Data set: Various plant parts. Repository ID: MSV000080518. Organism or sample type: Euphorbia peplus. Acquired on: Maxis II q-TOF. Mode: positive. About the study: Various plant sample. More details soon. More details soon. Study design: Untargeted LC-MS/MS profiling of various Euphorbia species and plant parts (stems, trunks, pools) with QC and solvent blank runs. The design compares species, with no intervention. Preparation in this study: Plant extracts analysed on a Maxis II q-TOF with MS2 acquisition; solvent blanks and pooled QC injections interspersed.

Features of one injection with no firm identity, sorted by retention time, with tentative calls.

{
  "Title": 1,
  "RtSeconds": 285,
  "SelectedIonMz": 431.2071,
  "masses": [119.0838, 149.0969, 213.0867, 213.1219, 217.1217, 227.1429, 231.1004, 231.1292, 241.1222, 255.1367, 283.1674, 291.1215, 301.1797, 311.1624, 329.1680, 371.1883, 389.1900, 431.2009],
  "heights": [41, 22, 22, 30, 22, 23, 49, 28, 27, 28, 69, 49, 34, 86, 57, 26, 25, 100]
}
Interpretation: Tentative composition C24H31O7+.
Peaks: 119.0838 C9H11+; 149.0969 C10H13O+; 217.1217 C14H17O2+; 227.1429 C16H19O+; 231.1004 C14H15O3+; 241.1222 C16H17O2+; 255.1367 C17H19O2+; 283.1674 C19H23O2+; 291.1215 C16H19O5+; 301.1797 C19H25O3+; 311.1624 C20H23O3+; 371.1883 C22H27O5+; 431.2009 precursor

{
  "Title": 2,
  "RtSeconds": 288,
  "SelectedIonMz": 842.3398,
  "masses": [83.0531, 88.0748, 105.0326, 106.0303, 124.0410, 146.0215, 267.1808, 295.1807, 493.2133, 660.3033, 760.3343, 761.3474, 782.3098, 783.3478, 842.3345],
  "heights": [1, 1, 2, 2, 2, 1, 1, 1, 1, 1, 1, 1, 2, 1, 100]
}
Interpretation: Tentative composition C44H53NNaO14+. Another ion of the same compound would help confirm this.
Peaks: 88.0748 C4H10NO+; 267.1808 C12H27O6+; 761.3474 C43H53O12+; 782.3098 C42H49NNaO12+; 842.3345 precursor

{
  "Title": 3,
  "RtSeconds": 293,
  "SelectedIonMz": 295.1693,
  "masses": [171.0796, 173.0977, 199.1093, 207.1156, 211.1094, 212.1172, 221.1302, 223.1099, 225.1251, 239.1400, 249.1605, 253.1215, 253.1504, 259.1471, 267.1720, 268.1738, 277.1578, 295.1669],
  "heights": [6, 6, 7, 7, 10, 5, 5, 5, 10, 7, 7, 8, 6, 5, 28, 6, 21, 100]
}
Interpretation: Composition C20H23O2+; not identified further. A better scan would help confirm this.
Peaks: 171.0796 C12H11O+; 199.1093 C14H15O+; 207.1156 C16H15+; 211.1094 C15H15O+; 221.1302 C17H17+; 223.1099 C16H15O+; 225.1251 C16H17O+; 239.1400 C17H19O+; 249.1605 C19H21+; 253.1215 C17H17O2+; 259.1471 C20H19+; 267.1720 C19H23O+; 277.1578 C20H21O+; 295.1669 precursor

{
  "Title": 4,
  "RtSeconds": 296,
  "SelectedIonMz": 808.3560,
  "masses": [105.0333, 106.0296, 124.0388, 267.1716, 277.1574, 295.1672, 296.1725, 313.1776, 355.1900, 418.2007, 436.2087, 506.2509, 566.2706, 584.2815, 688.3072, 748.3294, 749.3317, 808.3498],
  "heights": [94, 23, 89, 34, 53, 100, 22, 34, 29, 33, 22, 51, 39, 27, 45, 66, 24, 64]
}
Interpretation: [M+H]+ of C43H53NO14; a weak lead is Jatrophane 3, C=C1C(OC(=O)C(C)C)C(O)C(OC(=O)c2cccnc2)C(C)(C)C=CC(C)C(OC(C)=O)C2(O)CC(C)(OC(C)=O)C(OC(=O)c3ccccc3)C2C1OC(C)=O or something close to it. Likely class: Prenol lipids.
Peaks: 105.0333 C7H5O+; 106.0296 C6H4NO+; 124.0388 C6H6NO2+; 267.1716 C19H23O+; 277.1574 C20H21O+; 295.1672 C20H23O2+; 313.1776 C20H25O3+; 355.1900 C22H27O4+; 418.2007 C26H28NO4+; 506.2509 C30H36NO6+; 566.2706 C32H40NO8+; 584.2815 C32H42NO9+; 688.3072 C39H46NO10+; 748.3294 C41H50NO12+; 808.3498 precursor

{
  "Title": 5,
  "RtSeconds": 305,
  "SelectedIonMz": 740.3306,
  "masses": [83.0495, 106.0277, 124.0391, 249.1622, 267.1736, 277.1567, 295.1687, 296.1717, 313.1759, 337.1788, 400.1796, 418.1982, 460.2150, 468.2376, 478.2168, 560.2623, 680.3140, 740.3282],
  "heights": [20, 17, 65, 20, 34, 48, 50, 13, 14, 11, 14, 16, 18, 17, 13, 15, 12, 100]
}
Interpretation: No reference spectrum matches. Candidate ion formulas, none certain: C32H54NO18+ (100% of fragment height); C39H50NO13+ (100% of fragment height). Precursor loses C6H12O6 to 560.2623.

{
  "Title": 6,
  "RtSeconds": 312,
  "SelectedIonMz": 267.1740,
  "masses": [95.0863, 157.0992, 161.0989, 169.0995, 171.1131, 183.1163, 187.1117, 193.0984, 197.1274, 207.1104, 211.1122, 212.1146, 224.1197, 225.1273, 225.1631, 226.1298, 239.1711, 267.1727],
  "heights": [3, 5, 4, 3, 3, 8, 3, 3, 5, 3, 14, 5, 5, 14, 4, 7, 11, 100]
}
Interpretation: Tentative composition C19H23O+.
Structure candidates for C19H24O2 [M+H-H2O]+, most likely first: 25% Methyltrienolone, CC1(O)CCC2C3CCC4=CC(=O)CCC4=C3C=CC21C; 75% not listed
Peaks: 95.0863 C7H11+; 157.0992 C12H13+; 169.0995 C13H13+; 183.1163 C14H15+; 187.1117 C13H15O+; 193.0984 C15H13+; 211.1122 C15H15O+; 225.1273 C16H17O+; 225.1631 C17H21+; 267.1727 precursor

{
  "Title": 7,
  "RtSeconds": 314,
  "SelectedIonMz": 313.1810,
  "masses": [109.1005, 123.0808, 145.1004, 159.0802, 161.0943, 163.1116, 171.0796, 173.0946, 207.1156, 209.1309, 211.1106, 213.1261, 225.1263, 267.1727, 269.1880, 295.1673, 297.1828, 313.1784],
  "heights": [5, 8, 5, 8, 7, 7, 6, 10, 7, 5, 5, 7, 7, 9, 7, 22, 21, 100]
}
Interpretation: Tentative composition C20H25O3+. A better scan would help confirm this.
Peaks: 109.1005 C8H13+; 123.0808 C8H11O+; 145.1004 C11H13+; 159.0802 C11H11O+; 161.0943 C11H13O+; 163.1116 C11H15O+; 171.0796 C12H11O+; 173.0946 C12H13O+; 207.1156 C16H15+; 209.1309 C16H17+; 211.1106 C15H15O+; 213.1261 C15H17O+; 225.1263 C16H17O+; 267.1727 C19H23O+; 269.1880 C19H25O+; 295.1673 C20H23O2+; 313.1784 precursor

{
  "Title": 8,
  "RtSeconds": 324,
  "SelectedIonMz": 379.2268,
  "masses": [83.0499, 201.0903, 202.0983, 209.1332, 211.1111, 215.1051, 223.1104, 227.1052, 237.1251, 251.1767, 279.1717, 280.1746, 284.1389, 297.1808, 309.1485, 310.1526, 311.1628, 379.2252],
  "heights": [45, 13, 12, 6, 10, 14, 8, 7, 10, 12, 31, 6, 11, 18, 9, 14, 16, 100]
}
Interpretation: Tentative composition C25H31O3+.
Peaks: 83.0499 C5H7O+; 201.0903 C13H13O2+; 209.1332 C16H17+; 211.1111 C15H15O+; 215.1051 C14H15O2+; 223.1104 C16H15O+; 227.1052 C15H15O2+; 237.1251 C17H17O+; 251.1767 C19H23+; 279.1717 C20H23O+; 297.1808 C20H25O2+; 309.1485 C20H21O3+; 311.1628 C20H23O3+; 379.2252 precursor

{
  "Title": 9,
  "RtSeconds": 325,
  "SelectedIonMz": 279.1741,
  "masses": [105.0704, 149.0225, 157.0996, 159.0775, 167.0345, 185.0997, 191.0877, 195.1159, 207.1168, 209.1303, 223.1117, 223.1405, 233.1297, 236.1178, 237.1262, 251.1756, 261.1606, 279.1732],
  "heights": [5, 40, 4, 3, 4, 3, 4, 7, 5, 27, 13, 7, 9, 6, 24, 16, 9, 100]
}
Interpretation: Tentative composition C20H23O+.
Peaks: 105.0704 C8H9+; 157.0996 C12H13+; 195.1159 C15H15+; 207.1168 C16H15+; 209.1303 C16H17+; 223.1117 C16H15O+; 233.1297 C18H17+; 237.1262 C17H17O+; 261.1606 C20H21+; 279.1732 precursor

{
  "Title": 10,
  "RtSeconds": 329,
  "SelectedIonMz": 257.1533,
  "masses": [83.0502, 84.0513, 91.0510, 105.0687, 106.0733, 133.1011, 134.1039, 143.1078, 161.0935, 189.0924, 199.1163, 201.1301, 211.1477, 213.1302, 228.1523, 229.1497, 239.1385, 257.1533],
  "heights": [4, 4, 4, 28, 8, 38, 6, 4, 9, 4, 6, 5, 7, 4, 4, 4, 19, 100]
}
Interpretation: Tentative composition C17H21O2+.
Peaks: 83.0502 C5H7O+; 105.0687 C8H9+; 133.1011 C10H13+; 143.1078 C8H15O2+; 189.0924 C12H13O2+; 211.1477 C16H19+; 257.1533 precursor

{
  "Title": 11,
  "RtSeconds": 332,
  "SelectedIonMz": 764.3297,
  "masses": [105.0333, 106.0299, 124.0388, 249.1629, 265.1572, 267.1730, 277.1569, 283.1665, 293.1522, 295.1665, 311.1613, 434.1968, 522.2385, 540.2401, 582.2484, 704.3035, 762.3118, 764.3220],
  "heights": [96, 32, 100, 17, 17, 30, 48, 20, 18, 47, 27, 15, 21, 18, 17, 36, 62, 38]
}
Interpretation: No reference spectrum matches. Formula: undetermined. Precursor loses C2H4O2 to 704.3035.

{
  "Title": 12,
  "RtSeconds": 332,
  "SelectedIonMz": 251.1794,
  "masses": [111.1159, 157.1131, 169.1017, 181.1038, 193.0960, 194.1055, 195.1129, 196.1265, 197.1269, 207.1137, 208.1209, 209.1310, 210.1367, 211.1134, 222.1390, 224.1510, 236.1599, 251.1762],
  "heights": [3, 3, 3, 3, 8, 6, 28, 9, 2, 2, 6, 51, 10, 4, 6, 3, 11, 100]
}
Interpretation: Composition C19H23+; not identified further. Another ion of the same compound would help confirm this.

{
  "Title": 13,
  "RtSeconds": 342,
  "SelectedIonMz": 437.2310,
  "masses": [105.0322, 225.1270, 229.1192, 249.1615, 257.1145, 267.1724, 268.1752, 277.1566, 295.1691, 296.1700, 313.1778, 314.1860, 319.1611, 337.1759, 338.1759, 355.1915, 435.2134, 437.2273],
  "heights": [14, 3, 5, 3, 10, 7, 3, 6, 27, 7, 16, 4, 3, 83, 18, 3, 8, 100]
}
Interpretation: C25H34NaO5+; most likely C25H34O5 as [M+Na]+. No structure assigned. Another ion of the same compound would help confirm this.
Peaks: 225.1270 C16H17O+; 355.1915 C22H27O4+; 437.2273 precursor

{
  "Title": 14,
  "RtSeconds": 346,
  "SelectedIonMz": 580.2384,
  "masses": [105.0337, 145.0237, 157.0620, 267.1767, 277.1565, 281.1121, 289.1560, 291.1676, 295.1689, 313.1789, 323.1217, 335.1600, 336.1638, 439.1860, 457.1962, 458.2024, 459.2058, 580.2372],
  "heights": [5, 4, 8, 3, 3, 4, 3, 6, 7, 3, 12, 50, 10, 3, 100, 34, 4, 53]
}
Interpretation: C34H36NaO7+; most likely C34H36O7 as [M+Na]+. No structure assigned. Likely class: Prenol lipids. The selected precursor is its M+1 isotope peak.

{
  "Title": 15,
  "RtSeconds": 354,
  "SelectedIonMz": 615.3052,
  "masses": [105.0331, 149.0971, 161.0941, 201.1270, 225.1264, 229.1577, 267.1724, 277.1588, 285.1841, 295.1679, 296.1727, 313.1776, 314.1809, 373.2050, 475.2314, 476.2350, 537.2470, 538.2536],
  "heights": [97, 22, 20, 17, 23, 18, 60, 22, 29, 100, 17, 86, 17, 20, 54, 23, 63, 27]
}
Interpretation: C33H44NO10+; most likely C33H40O10 as [M+NH4]+. No structure assigned. The selected precursor is its M+1 isotope peak.

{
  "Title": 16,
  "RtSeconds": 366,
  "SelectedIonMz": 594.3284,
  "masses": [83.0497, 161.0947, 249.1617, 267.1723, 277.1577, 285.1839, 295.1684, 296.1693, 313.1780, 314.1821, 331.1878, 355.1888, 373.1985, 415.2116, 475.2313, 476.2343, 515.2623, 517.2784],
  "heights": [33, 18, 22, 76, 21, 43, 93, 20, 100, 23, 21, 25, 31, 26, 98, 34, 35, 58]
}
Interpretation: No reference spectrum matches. Candidate ion formulas, none certain: C31H48NO10+ (100% of fragment height).

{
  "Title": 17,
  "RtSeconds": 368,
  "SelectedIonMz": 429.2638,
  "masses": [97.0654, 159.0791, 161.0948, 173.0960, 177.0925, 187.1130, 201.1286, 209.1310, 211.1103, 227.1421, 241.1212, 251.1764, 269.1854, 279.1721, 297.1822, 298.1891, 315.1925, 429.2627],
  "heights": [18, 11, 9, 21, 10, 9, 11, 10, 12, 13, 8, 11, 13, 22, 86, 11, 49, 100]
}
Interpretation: Tentative composition C26H37O5+.
Peaks: 97.0654 C6H9O+; 159.0791 C11H11O+; 161.0948 C11H13O+; 173.0960 C12H13O+; 177.0925 C11H13O2+; 187.1130 C13H15O+; 201.1286 C14H17O+; 209.1310 C16H17+; 211.1103 C15H15O+; 227.1421 C16H19O+; 241.1212 C16H17O2+; 251.1764 C19H23+; 279.1721 C20H23O+; 297.1822 C20H25O2+; 315.1925 C20H27O3+; 429.2627 precursor

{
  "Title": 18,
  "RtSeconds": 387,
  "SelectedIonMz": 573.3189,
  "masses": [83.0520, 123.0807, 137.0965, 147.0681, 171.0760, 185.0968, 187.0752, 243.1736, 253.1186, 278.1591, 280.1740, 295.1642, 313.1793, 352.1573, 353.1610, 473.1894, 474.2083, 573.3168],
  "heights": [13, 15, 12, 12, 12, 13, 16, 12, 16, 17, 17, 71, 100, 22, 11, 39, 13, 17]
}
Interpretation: Tentative composition C31H45N2O8+. Another ion of the same compound would help confirm this.
Peaks: 123.0807 C8H11O+; 137.0965 C9H13O+; 171.0760 C7H11N2O3+; 185.0968 C13H13O+; 187.0752 C12H11O2+; 243.1736 C17H23O+; 278.1591 C12H24NO6+; 280.1740 C12H26NO6+; 295.1642 C15H23N2O4+; 313.1793 C20H25O3+; 352.1573 C21H22NO4+; 473.1894 C24H29N2O8+; 474.2083 C25H32NO8+; 573.3168 precursor

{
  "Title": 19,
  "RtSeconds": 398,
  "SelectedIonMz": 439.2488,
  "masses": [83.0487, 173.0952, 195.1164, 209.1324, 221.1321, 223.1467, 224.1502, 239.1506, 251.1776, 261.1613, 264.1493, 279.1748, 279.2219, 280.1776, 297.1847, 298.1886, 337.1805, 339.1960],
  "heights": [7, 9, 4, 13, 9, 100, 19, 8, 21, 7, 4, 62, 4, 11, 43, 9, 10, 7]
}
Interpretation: Tentative composition C27H35O5+.
Peaks: 83.0487 C5H7O+; 173.0952 C12H13O+; 195.1164 C15H15+; 209.1324 C16H17+; 221.1321 C17H17+; 223.1467 C17H19+; 251.1776 C19H23+; 261.1613 C20H21+; 279.1748 C20H23O+; 297.1847 C20H25O2+; 337.1805 C22H25O3+; 339.1960 C22H27O3+

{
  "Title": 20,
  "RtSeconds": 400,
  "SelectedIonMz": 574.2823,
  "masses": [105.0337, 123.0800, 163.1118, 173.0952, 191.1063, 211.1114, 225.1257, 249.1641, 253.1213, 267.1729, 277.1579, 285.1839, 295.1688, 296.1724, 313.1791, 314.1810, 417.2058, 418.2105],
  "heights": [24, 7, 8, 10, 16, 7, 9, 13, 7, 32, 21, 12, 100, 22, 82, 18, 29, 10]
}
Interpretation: [M+NH4]+ of C34H36O7; a weak lead is Ingenol 3,20-dibenzoate, CC1=CC23C(=O)C(C=C(COC(=O)c4ccccc4)C(O)C2(O)C1OC(=O)c1ccccc1)C1C(CC3C)C1(C)C or something close to it. Likely class: Prenol lipids.
Peaks: 105.0337 C7H5O+; 123.0800 C8H11O+; 163.1118 C11H15O+; 173.0952 C12H13O+; 191.1063 C12H15O2+; 211.1114 C15H15O+; 225.1257 C16H17O+; 249.1641 C19H21+; 253.1213 C17H17O2+; 267.1729 C19H23O+; 277.1579 C20H21O+; 285.1839 C19H25O2+; 295.1688 C20H23O2+; 313.1791 C20H25O3+; 417.2058 C27H29O4+

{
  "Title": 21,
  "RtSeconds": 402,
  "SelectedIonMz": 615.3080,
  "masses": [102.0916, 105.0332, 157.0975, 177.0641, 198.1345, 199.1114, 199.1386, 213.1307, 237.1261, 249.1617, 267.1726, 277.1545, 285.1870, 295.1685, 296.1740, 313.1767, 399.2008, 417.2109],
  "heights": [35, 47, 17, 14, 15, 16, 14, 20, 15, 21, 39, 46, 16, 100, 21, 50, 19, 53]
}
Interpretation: Tentative composition C36H43N2O7+. Another ion of the same compound would help confirm this.
Peaks: 102.0916 C5H12NO+; 105.0332 C7H5O+; 157.0975 C7H13N2O2+; 177.0641 C9H9N2O2+; 199.1114 C14H15O+; 237.1261 C17H17O+; 277.1545 C15H21N2O3+; 285.1870 C19H25O2+; 295.1685 C20H23O2+

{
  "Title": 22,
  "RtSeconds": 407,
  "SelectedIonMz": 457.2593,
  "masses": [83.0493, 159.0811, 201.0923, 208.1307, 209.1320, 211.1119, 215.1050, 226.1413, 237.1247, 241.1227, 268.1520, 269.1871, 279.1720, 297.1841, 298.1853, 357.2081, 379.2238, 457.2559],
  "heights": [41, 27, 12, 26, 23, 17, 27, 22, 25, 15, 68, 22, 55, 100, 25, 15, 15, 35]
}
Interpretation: Tentative composition C27H37O6+.
Peaks: 83.0493 C5H7O+; 159.0811 C11H11O+; 201.0923 C13H13O2+; 209.1320 C16H17+; 211.1119 C15H15O+; 215.1050 C14H15O2+; 237.1247 C17H17O+; 241.1227 C16H17O2+; 269.1871 C19H25O+; 279.1720 C20H23O+; 297.1841 C20H25O2+; 357.2081 C22H29O4+; 379.2238 C25H31O3+; 457.2559 precursor

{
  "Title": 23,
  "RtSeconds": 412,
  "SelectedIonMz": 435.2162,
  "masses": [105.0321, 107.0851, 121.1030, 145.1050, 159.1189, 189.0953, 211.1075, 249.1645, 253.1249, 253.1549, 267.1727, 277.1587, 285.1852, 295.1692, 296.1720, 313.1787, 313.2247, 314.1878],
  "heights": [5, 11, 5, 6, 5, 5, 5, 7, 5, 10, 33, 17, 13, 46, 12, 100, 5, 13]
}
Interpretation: C27H31O5+; most likely C27H30O5 as [M+H]+. No structure assigned.
Peaks: 105.0321 C7H5O+; 107.0851 C8H11+; 249.1645 C19H21+; 253.1549 C18H21O+; 267.1727 C19H23O+; 277.1587 C20H21O+; 285.1852 C19H25O2+; 295.1692 C20H23O2+; 313.1787 C20H25O3+

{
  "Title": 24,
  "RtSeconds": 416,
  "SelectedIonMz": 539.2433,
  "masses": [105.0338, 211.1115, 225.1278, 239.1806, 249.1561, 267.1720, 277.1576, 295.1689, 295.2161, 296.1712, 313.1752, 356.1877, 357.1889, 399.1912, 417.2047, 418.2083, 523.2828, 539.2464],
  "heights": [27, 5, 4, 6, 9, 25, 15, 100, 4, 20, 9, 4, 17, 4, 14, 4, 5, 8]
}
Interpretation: Tentative composition C34H35O6+. Likely class: Prenol lipids.
Structure candidates for C34H36O7 [M+H-H2O]+, most likely first: 30% Ingenol 3,20-dibenzoate, CC1=CC23C(=O)C(C=C(COC(=O)c4ccccc4)C(O)C2(O)C1OC(=O)c1ccccc1)C1C(CC3C)C1(C)C; 70% not listed
Peaks: 105.0338 C7H5O+; 211.1115 C15H15O+; 239.1806 C18H23+; 267.1720 C19H23O+; 277.1576 C20H21O+; 295.1689 C20H23O2+; 313.1752 C20H25O3+; 417.2047 C27H29O4+; 539.2464 precursor

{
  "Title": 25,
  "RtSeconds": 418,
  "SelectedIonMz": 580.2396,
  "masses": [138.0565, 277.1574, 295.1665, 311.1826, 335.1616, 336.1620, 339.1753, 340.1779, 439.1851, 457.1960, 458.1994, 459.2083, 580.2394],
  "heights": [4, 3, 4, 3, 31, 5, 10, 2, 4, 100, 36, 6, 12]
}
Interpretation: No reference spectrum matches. Candidate ion formulas, none certain: C28H38NO12+ (94% of fragment height).
